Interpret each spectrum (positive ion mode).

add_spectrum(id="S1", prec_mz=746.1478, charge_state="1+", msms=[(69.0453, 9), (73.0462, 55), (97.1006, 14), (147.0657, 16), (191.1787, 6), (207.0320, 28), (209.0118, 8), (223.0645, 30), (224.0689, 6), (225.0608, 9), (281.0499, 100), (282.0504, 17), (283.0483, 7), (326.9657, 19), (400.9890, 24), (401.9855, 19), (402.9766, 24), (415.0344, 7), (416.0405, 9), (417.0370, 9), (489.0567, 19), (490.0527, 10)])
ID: Small ions: 97.1006 C7H13+, 69.0453 C3H5N2+. No confident formula. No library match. tR 621 s.

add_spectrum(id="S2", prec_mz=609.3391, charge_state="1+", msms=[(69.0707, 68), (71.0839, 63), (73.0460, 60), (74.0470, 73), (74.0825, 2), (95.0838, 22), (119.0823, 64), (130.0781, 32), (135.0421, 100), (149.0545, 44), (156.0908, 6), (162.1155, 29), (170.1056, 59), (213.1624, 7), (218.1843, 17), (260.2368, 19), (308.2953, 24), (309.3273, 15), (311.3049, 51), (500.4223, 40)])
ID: Ion formula probably C34H50NaO8+. This scan alone may not settle the call. tR 612 s.

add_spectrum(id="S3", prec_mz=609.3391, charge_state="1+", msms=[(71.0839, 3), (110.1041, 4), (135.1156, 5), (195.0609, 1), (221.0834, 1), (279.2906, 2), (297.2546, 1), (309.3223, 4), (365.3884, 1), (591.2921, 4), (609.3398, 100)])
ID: Ion formula probably C34H50NaO8+. This scan alone may not settle the call. tR 619 s.

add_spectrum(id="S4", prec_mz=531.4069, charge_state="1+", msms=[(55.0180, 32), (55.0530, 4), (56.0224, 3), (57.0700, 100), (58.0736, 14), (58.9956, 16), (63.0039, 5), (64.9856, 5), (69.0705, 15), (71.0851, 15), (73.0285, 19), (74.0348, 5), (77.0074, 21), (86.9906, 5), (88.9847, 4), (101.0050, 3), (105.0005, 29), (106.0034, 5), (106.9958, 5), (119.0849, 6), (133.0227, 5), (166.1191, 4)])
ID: Ion formula probably C30H59O5S+. Likely class: Carboxylic acids and derivatives. tR 614 s.
Peak formulas, by exact mass: 55.0180 = C3H3O+; 57.0700 = C4H9+; 58.9956 = C2H3S+; 69.0705 = C5H9+; 71.0851 = C5H11+; 73.0285 = C3H5O2+; 86.9906 = C3H3OS+; 105.0005 = C3H5O2S+; 119.0849 = C9H11+

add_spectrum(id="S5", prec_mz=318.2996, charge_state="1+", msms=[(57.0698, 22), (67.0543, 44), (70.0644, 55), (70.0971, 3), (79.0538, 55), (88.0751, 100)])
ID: Ion formula probably C18H40NO3+. tR 612 s.
Peak formulas, by exact mass: 57.0698 = C4H9+; 67.0543 = C5H7+; 70.0644 = C4H8N+; 79.0538 = C6H7+; 88.0751 = C4H10NO+

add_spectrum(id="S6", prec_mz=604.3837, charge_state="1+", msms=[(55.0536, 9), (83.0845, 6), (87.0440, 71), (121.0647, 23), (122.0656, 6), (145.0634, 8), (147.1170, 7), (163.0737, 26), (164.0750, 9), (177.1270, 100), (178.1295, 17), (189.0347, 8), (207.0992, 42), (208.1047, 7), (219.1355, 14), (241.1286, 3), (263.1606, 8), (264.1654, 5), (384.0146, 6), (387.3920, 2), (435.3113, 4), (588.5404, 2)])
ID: [M+NH4]+ of C34H50O8; best candidate, uncertain: Cc1cc(CCC(=O)OCCOCCOCCOC(=O)CCc2cc(C)c(O)c(C(C)(C)C)c2)cc(C(C)(C)C)c1O. This scan alone may not settle the call. tR 622 s.
Peak formulas, by exact mass: 55.0536 = C4H7+; 87.0440 = C4H7O2+; 121.0647 = C8H9O+; 147.1170 = C11H15+; 177.1270 = C12H17O+; 435.3113 = C26H43O5+ (loss of C8H11NO3)
Ranked candidates for C34H50O8 [M+NH4]+: 69% Cc1cc(CCC(=O)OCCOCCOCCOC(=O)CCc2cc(C)c(O)c(C(C)(C)C)c2)cc(C(C)(C)C)c1O; 4% Cc1cc(O)c(C(C)(C)C)cc1CCC(=O)OCCOCCOCCOC(=O)CCc1cc(C(C)(C)C)c(O)cc1C; 27% other

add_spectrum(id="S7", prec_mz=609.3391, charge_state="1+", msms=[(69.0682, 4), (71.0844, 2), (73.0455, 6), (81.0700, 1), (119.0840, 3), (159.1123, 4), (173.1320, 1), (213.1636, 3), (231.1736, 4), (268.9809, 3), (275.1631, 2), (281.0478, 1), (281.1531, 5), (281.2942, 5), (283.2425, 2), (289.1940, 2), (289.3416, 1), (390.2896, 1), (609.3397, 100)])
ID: Ion formula probably C34H50NaO8+. This scan alone may not settle the call. tR 617 s.

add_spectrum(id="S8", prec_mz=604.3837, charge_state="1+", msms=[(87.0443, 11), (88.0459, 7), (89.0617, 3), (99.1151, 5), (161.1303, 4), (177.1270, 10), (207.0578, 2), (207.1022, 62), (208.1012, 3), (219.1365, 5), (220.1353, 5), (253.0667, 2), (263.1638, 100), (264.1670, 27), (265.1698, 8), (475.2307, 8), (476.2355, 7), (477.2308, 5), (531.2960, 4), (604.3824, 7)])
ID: [M+NH4]+ of C34H50O8, probably Cc1cc(CCC(=O)OCCOCCOCCOC(=O)CCc2cc(C)c(O)c(C(C)(C)C)c2)cc(C(C)(C)C)c1O. tR 618 s.
Peak formulas, by exact mass: 87.0443 = C4H7O2+; 177.1270 = C12H17O+; 207.1022 = C12H15O3+; 263.1638 = C16H23O3+; 475.2307 = C26H35O8+ (loss of C8H19N); 604.3824 = precursor
Ranked candidates for C34H50O8 [M+NH4]+: 72% Cc1cc(CCC(=O)OCCOCCOCCOC(=O)CCc2cc(C)c(O)c(C(C)(C)C)c2)cc(C(C)(C)C)c1O; 5% Cc1cc(O)c(C(C)(C)C)cc1CCC(=O)OCCOCCOCCOC(=O)CCc1cc(C(C)(C)C)c(O)cc1C; 23% other

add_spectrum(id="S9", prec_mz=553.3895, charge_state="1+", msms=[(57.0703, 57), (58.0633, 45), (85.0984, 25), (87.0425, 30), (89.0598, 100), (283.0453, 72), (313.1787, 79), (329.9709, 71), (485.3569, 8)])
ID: Ion formula probably C33H54NaO5+. This scan alone may not settle the call. tR 615 s.

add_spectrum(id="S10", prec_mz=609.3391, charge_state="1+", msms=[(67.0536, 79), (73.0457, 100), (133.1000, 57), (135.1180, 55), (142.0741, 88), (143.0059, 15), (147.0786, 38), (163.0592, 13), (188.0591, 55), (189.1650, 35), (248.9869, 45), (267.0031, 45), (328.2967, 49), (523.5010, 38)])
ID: Ion formula probably C34H50NaO8+. This scan alone may not settle the call. tR 617 s.

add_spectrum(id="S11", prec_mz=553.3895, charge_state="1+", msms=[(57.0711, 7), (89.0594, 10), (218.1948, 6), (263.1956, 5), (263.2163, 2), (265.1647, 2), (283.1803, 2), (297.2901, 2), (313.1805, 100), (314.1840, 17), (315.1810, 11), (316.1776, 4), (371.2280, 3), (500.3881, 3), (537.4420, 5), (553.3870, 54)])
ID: Ion formula probably C30H58NaO5S+. tR 616 s.
Peak formulas, by exact mass: 313.1805 = C15H30NaO3S+; 553.3870 = precursor
Ranked candidates for C30H58O5S [M+Na]+: 20% Didodecyl 3,3'-sulphinylbispropionate, CCCCCCCCCCCCOC(=O)CC[S+]([O-])CCC(=O)OCCCCCCCCCCCC; 80% other

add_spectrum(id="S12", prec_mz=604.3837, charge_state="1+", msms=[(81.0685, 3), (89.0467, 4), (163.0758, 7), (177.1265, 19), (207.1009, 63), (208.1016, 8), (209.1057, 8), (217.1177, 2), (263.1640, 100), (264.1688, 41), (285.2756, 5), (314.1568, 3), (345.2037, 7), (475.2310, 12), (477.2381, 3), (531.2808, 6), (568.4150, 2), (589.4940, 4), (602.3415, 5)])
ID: [M+NH4]+ of C34H50O8, probably Cc1cc(CCC(=O)OCCOCCOCCOC(=O)CCc2cc(C)c(O)c(C(C)(C)C)c2)cc(C(C)(C)C)c1O. tR 622 s.
Peak formulas, by exact mass: 163.0758 = C10H11O2+; 177.1265 = C12H17O+; 207.1009 = C12H15O3+; 263.1640 = C16H23O3+; 475.2310 = C26H35O8+ (loss of C8H19N)
Ranked candidates for C34H50O8 [M+NH4]+: 72% Cc1cc(CCC(=O)OCCOCCOCCOC(=O)CCc2cc(C)c(O)c(C(C)(C)C)c2)cc(C(C)(C)C)c1O; 5% Cc1cc(O)c(C(C)(C)C)cc1CCC(=O)OCCOCCOCCOC(=O)CCc1cc(C(C)(C)C)c(O)cc1C; 23% other

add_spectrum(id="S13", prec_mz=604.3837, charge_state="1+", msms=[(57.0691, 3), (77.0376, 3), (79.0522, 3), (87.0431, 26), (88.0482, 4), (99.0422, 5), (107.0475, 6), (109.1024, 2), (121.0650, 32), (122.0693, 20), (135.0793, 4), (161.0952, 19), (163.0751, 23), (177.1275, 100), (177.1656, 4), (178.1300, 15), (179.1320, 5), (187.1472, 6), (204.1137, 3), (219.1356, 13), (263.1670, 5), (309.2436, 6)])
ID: [M+NH4]+ of C34H50O8, probably Cc1cc(CCC(=O)OCCOCCOCCOC(=O)CCc2cc(C)c(O)c(C(C)(C)C)c2)cc(C(C)(C)C)c1O. tR 618 s.
Peak formulas, by exact mass: 87.0431 = C4H7O2+; 121.0650 = C8H9O+; 161.0952 = C11H13O+; 163.0751 = C10H11O2+; 177.1275 = C12H17O+; 187.1472 = C14H19+; 309.2436 = C19H33O3+
Ranked candidates for C34H50O8 [M+NH4]+: 70% Cc1cc(CCC(=O)OCCOCCOCCOC(=O)CCc2cc(C)c(O)c(C(C)(C)C)c2)cc(C(C)(C)C)c1O; 3% Cc1cc(CCC(=O)OCCOCCOCCOC(=O)CCc2cc(C)c(O)c(C(C)(C)C)c2)cc(CC(C)C)c1O; 27% other

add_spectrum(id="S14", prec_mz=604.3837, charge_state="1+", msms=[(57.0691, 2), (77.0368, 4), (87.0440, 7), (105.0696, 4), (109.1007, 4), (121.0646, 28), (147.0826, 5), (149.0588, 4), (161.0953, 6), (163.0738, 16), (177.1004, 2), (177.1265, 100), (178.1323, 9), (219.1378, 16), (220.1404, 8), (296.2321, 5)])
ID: [M+NH4]+ of C34H50O8, probably Cc1cc(CCC(=O)OCCOCCOCCOC(=O)CCc2cc(C)c(O)c(C(C)(C)C)c2)cc(C(C)(C)C)c1O. tR 622 s.
Peak formulas, by exact mass: 87.0440 = C4H7O2+; 121.0646 = C8H9O+; 161.0953 = C11H13O+; 177.1265 = C12H17O+; 219.1378 = C14H19O2+
Ranked candidates for C34H50O8 [M+NH4]+: 70% Cc1cc(CCC(=O)OCCOCCOCCOC(=O)CCc2cc(C)c(O)c(C(C)(C)C)c2)cc(C(C)(C)C)c1O; 3% Cc1cc(CCC(=O)OCCOCCOCCOC(=O)CCc2cc(C)c(O)c(C(C)(C)C)c2)cc(CC(C)C)c1O; 27% other

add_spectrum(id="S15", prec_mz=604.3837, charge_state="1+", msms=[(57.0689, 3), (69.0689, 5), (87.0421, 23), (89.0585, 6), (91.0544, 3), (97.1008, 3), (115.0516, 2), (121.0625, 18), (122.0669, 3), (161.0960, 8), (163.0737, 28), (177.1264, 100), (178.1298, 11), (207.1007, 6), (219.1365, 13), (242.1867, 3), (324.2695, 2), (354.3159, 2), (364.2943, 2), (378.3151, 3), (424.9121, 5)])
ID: [M+NH4]+ of C34H50O8; best candidate, uncertain: Cc1cc(CCC(=O)OCCOCCOCCOC(=O)CCc2cc(C)c(O)c(C(C)(C)C)c2)cc(C(C)(C)C)c1O. This scan alone may not settle the call. tR 621 s.
Peak formulas, by exact mass: 69.0689 = C5H9+; 161.0960 = C11H13O+; 177.1264 = C12H17O+; 207.1007 = C12H15O3+
Ranked candidates for C34H50O8 [M+NH4]+: 65% Cc1cc(CCC(=O)OCCOCCOCCOC(=O)CCc2cc(C)c(O)c(C(C)(C)C)c2)cc(C(C)(C)C)c1O; 3% Cc1cc(O)c(C(C)(C)C)cc1CCC(=O)OCCOCCOCCOC(=O)CCc1cc(C(C)(C)C)c(O)cc1C; 3% CCCCc1cc(CCC(=O)OCCOCCOCCOC(=O)CCc2cc(C)c(O)c(CCCC)c2)cc(C)c1O; 29% other

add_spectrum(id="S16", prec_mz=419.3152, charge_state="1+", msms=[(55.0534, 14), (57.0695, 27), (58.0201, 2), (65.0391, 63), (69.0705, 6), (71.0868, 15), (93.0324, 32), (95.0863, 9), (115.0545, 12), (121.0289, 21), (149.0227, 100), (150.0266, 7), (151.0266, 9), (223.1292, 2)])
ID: [M+H]+ of C26H42O4; a weak lead is Diisononyl phthalate, CC(C)CCCCCCOC(=O)c1ccccc1C(=O)OCCCCCCC(C)C or something close to it. Likely class: Benzene and substituted derivatives. tR 618 s.
Peak formulas, by exact mass: 55.0534 = C4H7+; 57.0695 = C4H9+; 65.0391 = C5H5+; 69.0705 = C5H9+; 95.0863 = C7H11+; 115.0545 = C9H7+; 121.0289 = C7H5O2+; 149.0227 = C8H5O3+
Ranked candidates for C26H42O4 [M+H]+: 59% Diisononyl phthalate, CC(C)CCCCCCOC(=O)c1ccccc1C(=O)OCCCCCCC(C)C; 6% CC(C)CCCCCCCOC(=O)c1ccccc1C(=O)OCCCCCC(C)C; 5% Dinonyl phthalate, CCCCCCCCCOC(=O)c1ccccc1C(=O)OCCCCCCCCC; 5% Bis(3,5,5-trimethylhexyl) phthalate, CC(CCOC(=O)c1ccccc1C(=O)OCCC(C)CC(C)(C)C)CC(C)(C)C; 4% CC(C)CCCCCCCCOC(=O)c1ccccc1C(=O)OCCCCC(C)C; 21% other

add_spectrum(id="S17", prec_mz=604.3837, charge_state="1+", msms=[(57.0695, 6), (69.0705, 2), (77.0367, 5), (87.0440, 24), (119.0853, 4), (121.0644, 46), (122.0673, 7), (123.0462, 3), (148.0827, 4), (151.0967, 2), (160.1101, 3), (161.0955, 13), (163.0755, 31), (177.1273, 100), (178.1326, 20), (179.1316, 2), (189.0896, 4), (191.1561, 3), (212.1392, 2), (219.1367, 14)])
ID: [M+NH4]+ of C34H50O8, probably Cc1cc(CCC(=O)OCCOCCOCCOC(=O)CCc2cc(C)c(O)c(C(C)(C)C)c2)cc(C(C)(C)C)c1O. Likely class: Benzene and substituted derivatives. tR 617 s.
Peak formulas, by exact mass: 57.0695 = C4H9+; 87.0440 = C4H7O2+; 121.0644 = C8H9O+; 161.0955 = C11H13O+; 163.0755 = C10H11O2+; 177.1273 = C12H17O+; 219.1367 = C14H19O2+
Ranked candidates for C34H50O8 [M+NH4]+: 71% Cc1cc(CCC(=O)OCCOCCOCCOC(=O)CCc2cc(C)c(O)c(C(C)(C)C)c2)cc(C(C)(C)C)c1O; 3% Cc1cc(CCC(=O)OCCOCCOCCOC(=O)CCc2cc(C)c(O)c(C(C)(C)C)c2)cc(CC(C)C)c1O; 26% other

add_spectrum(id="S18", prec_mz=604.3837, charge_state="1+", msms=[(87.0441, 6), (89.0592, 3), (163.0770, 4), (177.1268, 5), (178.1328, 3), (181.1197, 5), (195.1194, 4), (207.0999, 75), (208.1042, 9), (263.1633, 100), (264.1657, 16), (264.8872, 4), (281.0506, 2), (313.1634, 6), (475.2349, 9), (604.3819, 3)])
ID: [M+NH4]+ of C34H50O8; probably Cc1cc(CCC(=O)OCCOCCOCCOC(=O)CCc2cc(C)c(O)c(C(C)(C)C)c2)cc(C(C)(C)C)c1O or a near isomer. Likely class: Benzene and substituted derivatives. This scan alone may not settle the call. tR 617 s.
Peak formulas, by exact mass: 87.0441 = C4H7O2+; 177.1268 = C12H17O+; 263.1633 = C16H23O3+; 313.1634 = C16H25O6+; 475.2349 = C26H35O8+ (loss of C8H19N); 604.3819 = precursor
Ranked candidates for C34H50O8 [M+NH4]+: 35% Cc1cc(CCC(=O)OCCOCCOCCOC(=O)CCc2cc(C)c(O)c(C(C)(C)C)c2)cc(C(C)(C)C)c1O; 65% other

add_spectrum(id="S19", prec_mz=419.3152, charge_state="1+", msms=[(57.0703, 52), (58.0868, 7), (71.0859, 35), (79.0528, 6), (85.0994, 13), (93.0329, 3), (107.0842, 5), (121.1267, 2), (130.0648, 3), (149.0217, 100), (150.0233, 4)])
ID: The ion is C26H43O4+. This scan alone may not settle the call. Some main peaks are unassigned, so the spectrum may be mixed. tR 614 s.

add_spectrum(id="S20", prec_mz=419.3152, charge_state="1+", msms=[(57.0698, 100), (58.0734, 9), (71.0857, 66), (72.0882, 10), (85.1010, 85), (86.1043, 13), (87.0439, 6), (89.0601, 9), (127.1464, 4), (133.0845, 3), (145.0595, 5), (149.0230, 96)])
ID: Candidate ion formulas, none certain: C26H43O4+, score 0.87. Under C26H43O4+: fragments: 149.0230 C8H5O3+, 87.0439 C4H7O2+, 85.1010 C6H13+, 71.0857 C5H11+, 57.0698 C4H9+. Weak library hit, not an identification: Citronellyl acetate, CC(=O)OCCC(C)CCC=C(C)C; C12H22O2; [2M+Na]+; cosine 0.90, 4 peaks. tR 621 s.

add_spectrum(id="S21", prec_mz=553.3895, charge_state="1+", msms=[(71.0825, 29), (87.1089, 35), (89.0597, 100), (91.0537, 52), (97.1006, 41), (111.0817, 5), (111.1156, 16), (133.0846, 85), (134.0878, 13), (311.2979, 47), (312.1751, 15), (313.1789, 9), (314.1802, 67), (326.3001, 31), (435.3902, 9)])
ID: Ion formula probably C33H54NaO5+. This scan alone may not settle the call. tR 616 s.

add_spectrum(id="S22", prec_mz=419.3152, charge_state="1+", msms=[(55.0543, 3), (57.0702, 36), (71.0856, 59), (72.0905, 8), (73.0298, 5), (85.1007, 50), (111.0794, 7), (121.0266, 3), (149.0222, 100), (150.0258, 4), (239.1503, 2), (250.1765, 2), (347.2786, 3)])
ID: Ion C26H43O4+, likely [M+H]+ of C26H42O4; structure open. This scan alone may not settle the call. tR 622 s.
Peak formulas, by exact mass: 57.0702 = C4H9+; 71.0856 = C5H11+; 85.1007 = C6H13+; 111.0794 = C7H11O+
Ranked candidates for C26H42O4 [M+H]+: 26% Diisononyl phthalate, CC(C)CCCCCCOC(=O)c1ccccc1C(=O)OCCCCCCC(C)C; 5% Octyl decyl phthalate, CCCCCCCCCCOC(=O)c1ccccc1C(=O)OCCCCCCCC; 5% Bis(3,5,5-trimethylhexyl) phthalate, CC(CCOC(=O)c1ccccc1C(=O)OCCC(C)CC(C)(C)C)CC(C)(C)C; 4% Dinonyl phthalate, CCCCCCCCCOC(=O)c1ccccc1C(=O)OCCCCCCCCC; 60% other

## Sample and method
Sample origin: Tunicata
Instrument: 6545 Q-TOF LC/MS
Preparation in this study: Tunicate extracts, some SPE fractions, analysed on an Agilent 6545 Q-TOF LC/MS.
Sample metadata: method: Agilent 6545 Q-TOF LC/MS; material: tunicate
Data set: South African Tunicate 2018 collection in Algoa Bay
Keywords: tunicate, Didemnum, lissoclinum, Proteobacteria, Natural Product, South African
